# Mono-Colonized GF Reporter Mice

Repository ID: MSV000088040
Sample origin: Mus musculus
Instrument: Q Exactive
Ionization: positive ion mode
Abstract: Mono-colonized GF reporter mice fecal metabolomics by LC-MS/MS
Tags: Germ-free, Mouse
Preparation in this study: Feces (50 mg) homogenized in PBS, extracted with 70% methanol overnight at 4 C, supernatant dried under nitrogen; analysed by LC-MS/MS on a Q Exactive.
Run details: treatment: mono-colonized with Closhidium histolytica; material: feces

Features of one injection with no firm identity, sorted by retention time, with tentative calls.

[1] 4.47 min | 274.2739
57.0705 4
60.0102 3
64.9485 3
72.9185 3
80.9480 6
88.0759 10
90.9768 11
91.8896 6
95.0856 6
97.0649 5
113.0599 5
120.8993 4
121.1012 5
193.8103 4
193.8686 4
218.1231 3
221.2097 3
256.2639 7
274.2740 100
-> Tentative composition C16H36NO2+.

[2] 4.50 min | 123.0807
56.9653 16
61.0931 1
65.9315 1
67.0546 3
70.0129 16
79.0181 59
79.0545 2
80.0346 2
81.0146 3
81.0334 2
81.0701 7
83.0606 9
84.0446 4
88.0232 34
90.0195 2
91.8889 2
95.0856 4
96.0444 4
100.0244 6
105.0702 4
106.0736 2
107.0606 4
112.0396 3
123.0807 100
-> C8H11O+; most likely C8H10O as [M+H]+. No structure assigned.

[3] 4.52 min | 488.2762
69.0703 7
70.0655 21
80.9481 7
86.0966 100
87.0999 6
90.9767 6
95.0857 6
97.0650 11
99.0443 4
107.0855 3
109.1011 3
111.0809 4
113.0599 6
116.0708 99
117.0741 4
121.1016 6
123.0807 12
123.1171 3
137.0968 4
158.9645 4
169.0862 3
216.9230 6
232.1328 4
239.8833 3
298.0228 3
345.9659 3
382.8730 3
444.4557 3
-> C26H38N3O6+; most likely C26H37N3O6 as [M+H]+. No structure assigned. Likely class: Carboxylic acids and derivatives. This scan alone may not settle the call.
Fragment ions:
- 69.0703 C5H9+
- 70.0655 C4H8N+
- 86.0966 C5H12N+
- 95.0857 C7H11+
- 97.0650 C6H9O+
- 113.0599 C6H9O2+
- 116.0708 C5H10NO2+
- 121.1016 C9H13+
- 123.0807 C8H11O+
Ranked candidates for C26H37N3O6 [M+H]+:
- CCC(C)C(NC(=O)C(=O)Cc1ccccc1)C(=O)NC(C(=O)N1CCCC1C(=O)O)C(C)CC (in silico): 8%
- CCC(C)C(NC(=O)C(CC(C)C)NC(=O)C(=O)Cc1ccccc1)C(=O)N1CCCC1C(=O)O (in silico): 3%
- something else: 89%

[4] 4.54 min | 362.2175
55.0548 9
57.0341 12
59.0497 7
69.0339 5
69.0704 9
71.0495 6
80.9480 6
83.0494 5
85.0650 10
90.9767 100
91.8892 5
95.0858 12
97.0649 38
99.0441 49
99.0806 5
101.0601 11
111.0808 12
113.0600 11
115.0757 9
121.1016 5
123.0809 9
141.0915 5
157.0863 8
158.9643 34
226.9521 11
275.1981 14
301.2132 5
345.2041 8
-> C17H32NO7+; most likely C17H28O7 as [M+NH4]+. No structure assigned. Much of the strong signal is not assigned to this ion.

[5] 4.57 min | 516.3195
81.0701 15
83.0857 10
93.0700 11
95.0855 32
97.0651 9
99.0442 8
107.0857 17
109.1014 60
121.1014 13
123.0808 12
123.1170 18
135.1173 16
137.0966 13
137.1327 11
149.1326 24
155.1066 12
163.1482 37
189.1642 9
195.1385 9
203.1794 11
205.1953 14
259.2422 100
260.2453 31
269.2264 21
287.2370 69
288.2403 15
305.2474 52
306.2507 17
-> Tentative composition C26H46NO9+.
Fragment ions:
- 81.0701 C6H9+
- 83.0857 C6H11+
- 93.0700 C7H9+
- 95.0855 C7H11+
- 97.0651 C6H9O+
- 99.0442 C5H7O2+
- 107.0857 C8H11+
- 109.1014 C8H13+
- 121.1014 C9H13+
- 123.0808 C8H11O+
- 123.1170 C9H15+
- 135.1173 C10H15+
- 137.0966 C9H13O+
- 137.1327 C10H17+
- 149.1326 C11H17+
- 155.1066 C9H15O2+
- 163.1482 C12H19+
- 189.1642 C14H21+
- 195.1385 C12H19O2+
- 203.1794 C15H23+
- 205.1953 C15H25+
- 259.2422 C19H31+
- 269.2264 C20H29+
- 287.2370 C20H31O+
- 305.2474 C20H33O2+

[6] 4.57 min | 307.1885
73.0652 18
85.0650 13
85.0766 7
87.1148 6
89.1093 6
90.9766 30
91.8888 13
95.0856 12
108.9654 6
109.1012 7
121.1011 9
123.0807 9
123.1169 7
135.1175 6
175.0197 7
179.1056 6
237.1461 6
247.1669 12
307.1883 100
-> Tentative composition C16H28NaO4+. Another ion of the same compound would help confirm this.
Fragment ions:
- 73.0652 C4H9O+
- 85.0650 C5H9O+
- 95.0856 C7H11+
- 109.1012 C8H13+
- 121.1011 C9H13+
- 123.0807 C8H11O+
- 123.1169 C9H15+
- 135.1175 C10H15+
- 237.1461 C12H22NaO3+
- 247.1669 C14H24NaO2+
- 307.1883 C16H28NaO4+ (precursor)

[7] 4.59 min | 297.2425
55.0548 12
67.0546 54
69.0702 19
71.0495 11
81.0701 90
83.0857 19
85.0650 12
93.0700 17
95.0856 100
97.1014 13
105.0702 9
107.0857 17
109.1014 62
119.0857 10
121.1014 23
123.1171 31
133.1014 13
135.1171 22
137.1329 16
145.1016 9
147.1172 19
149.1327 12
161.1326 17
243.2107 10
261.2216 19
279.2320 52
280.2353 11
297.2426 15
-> A weak lead: FA 18:1;O2, C18H34O4, [M+H-H2O]+.
Fragment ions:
- 55.0548 C4H7+
- 67.0546 C5H7+
- 69.0702 C5H9+
- 71.0495 C4H7O+
- 81.0701 C6H9+
- 83.0857 C6H11+
- 85.0650 C5H9O+
- 93.0700 C7H9+
- 95.0856 C7H11+
- 97.1014 C7H13+
- 105.0702 C8H9+
- 107.0857 C8H11+
- 109.1014 C8H13+
- 119.0857 C9H11+
- 121.1014 C9H13+
- 123.1171 C9H15+
- 133.1014 C10H13+
- 135.1171 C10H15+
- 137.1329 C10H17+
- 145.1016 C11H13+
- 147.1172 C11H15+
- 149.1327 C11H17+
- 161.1326 C12H17+
- 243.2107 C18H27+
- 261.2216 C18H29O+
- 279.2320 C18H31O2+
- 297.2426 C18H33O3+ (precursor)

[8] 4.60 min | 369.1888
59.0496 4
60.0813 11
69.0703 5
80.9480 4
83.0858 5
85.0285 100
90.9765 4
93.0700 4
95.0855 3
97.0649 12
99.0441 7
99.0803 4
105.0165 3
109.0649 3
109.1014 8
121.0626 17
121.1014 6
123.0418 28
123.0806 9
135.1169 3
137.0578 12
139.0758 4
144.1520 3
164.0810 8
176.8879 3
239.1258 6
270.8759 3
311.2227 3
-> C17H30NaO7+; most likely C17H30O7 as [M+Na]+. No structure assigned. Another ion of the same compound would help confirm this.
Fragment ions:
- 69.0703 C5H9+
- 83.0858 C6H11+
- 85.0285 C4H5O2+
- 93.0700 C7H9+
- 97.0649 C6H9O+
- 99.0441 C5H7O2+
- 109.1014 C8H13+
- 121.0626 C6H10NaO+
- 121.1014 C9H13+
- 123.0418 C5H8NaO2+
- 123.0806 C8H11O+
- 137.0578 C6H10NaO2+
- 139.0758 C8H11O2+
- 239.1258 C11H20NaO4+
